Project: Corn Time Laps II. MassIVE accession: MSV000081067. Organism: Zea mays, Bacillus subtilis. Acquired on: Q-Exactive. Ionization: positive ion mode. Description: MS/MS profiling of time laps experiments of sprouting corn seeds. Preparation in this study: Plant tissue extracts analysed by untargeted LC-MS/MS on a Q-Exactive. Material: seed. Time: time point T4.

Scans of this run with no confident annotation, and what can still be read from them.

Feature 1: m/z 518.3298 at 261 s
+++ (above 50% of base peak) at m/z 518.3303 [C24H49NNaO9+ precursor].
++ (15-50%) at m/z 398.2881 356.2775 [C18H39NNaO4+ loss of C6H10O5] 482.3092.
+ (below 15%) at m/z 210.0740 428.2985 143.0317 [C4H8NaO4+].
-> Likely formula C24H49NO9 ([M+Na]+, ion C24H49NNaO9+). Another ion of the same compound would help confirm this. Confidence 0.70.

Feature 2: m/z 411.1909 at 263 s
+++ (above 50% of base peak) at m/z 216.0660 [C12H10NO3+ loss of C11H17NO2] 280.0965 [C17H14NO3+ loss of C6H13NO2] 160.0759 [C10H10NO+].
++ (15-50%) at m/z 236.1070 [C16H14NO+ loss of C7H13NO4] 86.0966 [C5H12N+] 132.1024 [C6H14NO2+] 172.0753 [C11H10NO+] 140.0705 [C7H10NO2+] 226.1226 [C15H16NO+ loss of C8H11NO4] 244.1335 [C15H18NO2+ loss of C8H9NO3] 252.1016 [C16H14NO2+ loss of C7H13NO3].
+ (below 15%) at m/z 139.0633 144.0807 [C10H10N+] 159.0441 [C10H7O2+] 272.1287 [C16H18NO3+ loss of C7H9NO2] 188.0712 [C11H10NO2+] 411.1927 [C23H27N2O5+ precursor] 117.0694 [C9H9+] 193.2462 238.0874 [C15H12NO2+ loss of C8H15NO3] 361.1615 152.0452.
-> Likely formula C23H26N2O5 ([M+H]+, ion C23H27N2O5+). Likely class: Carboxylic acids and derivatives. Confidence 0.89.

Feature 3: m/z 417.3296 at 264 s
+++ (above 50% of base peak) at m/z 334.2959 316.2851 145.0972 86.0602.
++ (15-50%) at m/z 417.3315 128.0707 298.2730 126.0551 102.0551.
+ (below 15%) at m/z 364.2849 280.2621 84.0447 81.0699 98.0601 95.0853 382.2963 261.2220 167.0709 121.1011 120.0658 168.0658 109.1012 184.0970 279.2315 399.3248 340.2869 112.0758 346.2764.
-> Low-mass fragments fit 168.0658 C8H10NO3+, 145.0972 C6H13N2O2+, 121.1011 C9H13+, 120.0658 C4H10NO3+, 109.1012 C8H13+, 102.0551 C4H8NO2+, 95.0853 C7H11+, 86.0602 C4H8NO+, 84.0447 C4H6NO+, 81.0699 C6H9+. No formula scored well. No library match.

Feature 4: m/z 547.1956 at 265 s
+++ (above 50% of base peak) at m/z 147.0442 [C9H7O2+].
++ (15-50%) at m/z 383.1493 [C22H23O6+ loss of C9H8O3].
+ (below 15%) at m/z 119.0493 [C8H7O+] 351.1229 [C21H19O5+ loss of C10H12O4] 291.1007 [C19H15O3+] 368.1247 231.1012 [C14H15O3+] 229.0864 [C14H13O3+] 167.0703 [C9H11O3+] 323.1267 [C20H19O4+] 107.0493 [C7H7O+].
-> Likely formula C31H30O9 ([M+H]+, ion C31H31O9+). Confidence 0.74.

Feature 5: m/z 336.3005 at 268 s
+++ (above 50% of base peak) at m/z 318.2907 [C20H36N3+ loss of H2O] 336.3011 [C20H38N3O+ precursor].
++ (15-50%) at m/z 300.2799 282.2696.
+ (below 15%) at m/z 102.0550 95.0856 [C7H11+] 81.0700 [C6H9+] 316.2846 96.0889 280.2632 [C18H34NO+ loss of C2H4N2] 103.0584 120.0656 83.0856 [C6H11+] 109.1013 [C8H13+] 298.2738 82.0733 253.2439 110.1045 264.2594.
-> Likely formula C20H37N3O ([M+H]+, ion C20H38N3O+). Confidence 0.83.

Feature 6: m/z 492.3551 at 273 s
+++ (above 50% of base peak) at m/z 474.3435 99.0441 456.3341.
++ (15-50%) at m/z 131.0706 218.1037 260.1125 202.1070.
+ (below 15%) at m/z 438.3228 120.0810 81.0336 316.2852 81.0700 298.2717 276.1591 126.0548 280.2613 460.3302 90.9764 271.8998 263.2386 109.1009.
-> Neutral losses: H2O to 474.3435, 2 H2O to 456.3341, 3 H2O to 438.3228. Candidate ion formulas, none certain: C25H50NO8+ (82% of fragment height). If right, neutral C25H49NO8, [M+H]+. Under C25H50NO8+: peaks explained: 474.3435 C25H48NO7+, 456.3341 C25H46NO6+, 438.3228 C25H44NO5+, 316.2852 C18H38NO3+, 263.2386 C18H31O+, 260.1125 C11H18NO6+, 218.1037 C9H16NO5+, 202.1070 C9H16NO4+, 131.0706 C6H11O3+, 126.0548 C6H8NO2+, 120.0810 C8H10N+, 109.1009 C8H13+, 99.0441 C5H7O2+, 81.0700 C6H9+, 81.0336 C5H5O+. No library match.

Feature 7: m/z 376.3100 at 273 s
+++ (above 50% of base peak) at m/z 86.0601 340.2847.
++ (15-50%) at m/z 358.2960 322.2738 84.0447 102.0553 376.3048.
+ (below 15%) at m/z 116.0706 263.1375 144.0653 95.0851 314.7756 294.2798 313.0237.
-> Low-mass fragments fit 144.0653 C6H10NO3+, 116.0706 C5H10NO2+, 102.0553 C4H8NO2+, 95.0851 C7H11+, 86.0601 C4H8NO+, 84.0447 C4H6NO+. Often a marker: 84.0447 (glutamate or glutamine fragment); isomers are possible. No formula scored well. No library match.

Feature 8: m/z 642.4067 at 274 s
+++ (above 50% of base peak) at m/z 206.1024 [C8H16NO5+] 624.3959 [C30H58NO12+ loss of H2O].
++ (15-50%) at m/z 462.3431 [C24H48NO7+ loss of C6H12O6] 342.3006 [C20H40NO3+] 444.3312 [C24H46NO6+ loss of C6H14O7] 642.4055 [C30H60NO13+ precursor] 426.3209 606.3854 [C30H56NO11+ loss of 2 H2O] 85.0286 [C4H5O2+] 384.3113 [C22H42NO4+] 86.0601 [C4H8NO+] 97.0284 [C5H5O2+] 324.2893 [C20H38NO2+] 368.1544 [C14H26NO10+].
+ (below 15%) at m/z 84.0443 [C4H6NO+] 188.0921 [C8H14NO4+] 204.0873 [C8H14NO5+] 306.2794 [C20H36NO+] 396.3094 282.2784 [C18H36NO+] 126.0549 [C6H8NO2+] 366.2995 102.0547 [C4H8NO2+] 170.0811 [C8H12NO3+] 127.0388 [C6H7O3+] 186.0759 [C8H12NO4+] 144.0653 [C6H10NO3+] 300.2886 [C18H38NO2+] 81.0334 [C5H5O+] 408.3078 114.0550 [C5H8NO2+] 98.0600 [C5H8NO+].
-> Likely formula C30H59NO13 ([M+H]+, ion C30H60NO13+). Confidence 0.74.
Structure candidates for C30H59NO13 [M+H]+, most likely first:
CCCCCCCCCCCCCCC(O)C(O)C(N)C(O)C1OC(CO)C(OC2OC(CO)C(O)C(O)C2O)C(O)C1O 0.14
CCCCCCCCCCCCCCCC(O)C(N)C(O)C1(CO)OC(OC2C(CO)OC(O)C(O)C2O)C(O)C(O)C1O 0.08
CCCCCCCCCCCCCCC(O)C(O)C(CO)NCC1(O)OCC(O)C(OC2OC(CO)C(O)C(O)C2O)C1O 0.06
other 0.72

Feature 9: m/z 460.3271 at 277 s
+++ (above 50% of base peak) at m/z 424.3060 [C24H42NO5+ loss of 2 H2O].
++ (15-50%) at m/z 442.3164 [C24H44NO6+ loss of H2O] 394.2955 [C23H40NO4+ loss of CH6O3] 406.2953 [C24H40NO4+ loss of 3 H2O] 262.2526 [C18H32N+ loss of C6H14O7].
+ (below 15%) at m/z 460.3267 [C24H46NO7+ precursor] 280.2632 [C18H34NO+ loss of C6H12O6] 304.2630 274.2527 81.0700 [C6H9+] 95.0855 [C7H11+] 292.2633 [C19H34NO+ loss of C5H12O6] 94.0651 [C6H8N+] 162.0764 [C6H12NO4+] 376.2847 [C23H38NO3+ loss of CH8O4] 80.0496 [C5H6N+] 97.0285 [C5H5O2+] 93.0699 [C7H9+] 226.1076 [C11H16NO4+] 316.2629 [C21H34NO+ loss of C3H12O6].
-> Likely formula C24H45NO7 ([M+H]+, ion C24H46NO7+). Confidence 0.70.

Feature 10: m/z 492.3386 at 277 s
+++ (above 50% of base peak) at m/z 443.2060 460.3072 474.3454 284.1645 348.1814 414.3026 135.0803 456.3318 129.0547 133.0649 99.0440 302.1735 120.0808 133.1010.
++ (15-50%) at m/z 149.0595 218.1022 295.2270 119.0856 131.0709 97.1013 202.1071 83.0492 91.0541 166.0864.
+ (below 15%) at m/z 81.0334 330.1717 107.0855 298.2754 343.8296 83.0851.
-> Low-mass fragments fit 133.1010 C10H13+, 131.0709 C6H11O3+, 120.0808 C8H10N+, 119.0856 C9H11+, 107.0855 C8H11+, 97.1013 C7H13+, 91.0541 C7H7+, 83.0851 C6H11+. Often a marker: 120.0808 (phenylalanine immonium), 91.0541 (benzyl or tropylium); isomers are possible. No formula scored well. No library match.

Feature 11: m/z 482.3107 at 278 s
+++ (above 50% of base peak) at m/z 482.3087 [C24H45NNaO7+ precursor] 362.2670.
++ (15-50%) at m/z 320.2562 [C18H35NNaO2+ loss of C6H10O5].
+ (below 15%) at m/z 446.2877 143.0320 [C4H8NaO4+] 392.2782 210.0733 [C8H13NNaO4+].
-> Tentative composition C24H45NNaO7+. Another ion of the same compound would help confirm this. Confidence 0.90.

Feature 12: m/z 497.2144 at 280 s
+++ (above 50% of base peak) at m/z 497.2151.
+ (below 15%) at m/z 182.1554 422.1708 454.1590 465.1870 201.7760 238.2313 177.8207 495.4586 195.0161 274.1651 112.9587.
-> Tentative composition C26H34NaO8+.

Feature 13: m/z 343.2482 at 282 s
+++ (above 50% of base peak) at m/z 293.2109 [C18H29O3+ loss of CH6O2].
++ (15-50%) at m/z 99.0805 [C6H11O+] 151.1119 [C10H15O+ loss of C9H20O4] 195.1380 [C12H19O2+ loss of C7H16O3] 155.1068 [C9H15O2+ loss of C10H20O3] 95.0856 [C7H11+] 275.1998 [C18H27O2+ loss of CH8O3] 177.1275 [C12H17O+ loss of C7H18O4] 109.1012 [C8H13+] 173.1176 [C9H17O3+ loss of C10H18O2].
+ (below 15%) at m/z 137.0963 [C9H13O+] 93.0700 [C7H9+] 81.0701 [C6H9+] 167.1432 [C11H19O+ loss of C8H16O4] 149.1327 [C11H17+ loss of C8H18O5] 133.1012 [C10H13+] 159.1171 [C12H15+ loss of C7H20O5] 107.0855 [C8H11+] 119.0857 [C9H11+] 99.0440 [C5H7O2+] 83.0492 [C5H7O+] 257.1901 [C18H25O+ loss of CH10O4] 135.1172 [C10H15+] 79.0546 [C6H7+] 91.0542 [C7H7+] 95.0492 [C6H7O+] 247.2070 [C17H27O+ loss of C2H8O4] 123.0805 [C8H11O+] 85.0649 [C5H9O+].
-> Tentatively the lipid FA 18:2;O3 methyl ester (C19H34O5, [M+H]+). Confidence 0.51.

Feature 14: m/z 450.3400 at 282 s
+++ (above 50% of base peak) at m/z 450.3431 [C23H48NO7+ precursor].
++ (15-50%) at m/z 176.0918 [C7H14NO4+] 432.3326 [C23H46NO6+ loss of H2O] 116.0708 [C5H10NO2+] 132.0657 [C5H10NO3+].
+ (below 15%) at m/z 102.0551 [C4H8NO2+] 118.0860 [C5H12NO2+] 414.3218 [C23H44NO5+ loss of 2 H2O] 158.0814 [C7H12NO3+] 372.3107 [C21H42NO4+ loss of C2H6O3] 140.0685 160.0610 [C6H10NO4+] 354.3004 [C21H40NO3+ loss of C2H8O4] 396.3115 [C23H42NO4+ loss of 3 H2O] 134.0814 [C5H12NO3+] 95.0857 [C7H11+] 146.0816 [C6H12NO3+] 98.0600 [C5H8NO+] 130.0866 [C6H12NO2+] 86.0600 [C4H8NO+] 318.3018 [C18H40NO3+ loss of C5H8O4] 100.0755 [C5H10NO+] 88.0759 [C4H10NO+].
-> Likely formula C23H47NO7 ([M+H]+, ion C23H48NO7+). Confidence 0.78.

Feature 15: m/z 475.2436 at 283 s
+++ (above 50% of base peak) at m/z 349.2354 [C19H34NaO4+ loss of C2H7O4P].
++ (15-50%) at m/z 148.9976 [C2H7NaO4P+] 475.2439 [C21H41NaO8P+ precursor].
-> Tentative composition C21H41NaO8P+. Confidence 0.52.

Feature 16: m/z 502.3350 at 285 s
+++ (above 50% of base peak) at m/z 502.3351 [C24H49NNaO8+ precursor] 382.2933.
++ (15-50%) at m/z 340.2826 [C18H39NNaO3+ loss of C6H10O5].
+ (below 15%) at m/z 466.3135 412.3042 143.0316 [C4H8NaO4+] 140.0683 [C5H11NNaO2+].
-> Tentative composition C24H49NNaO8+. Another ion of the same compound would help confirm this. Confidence 0.76.
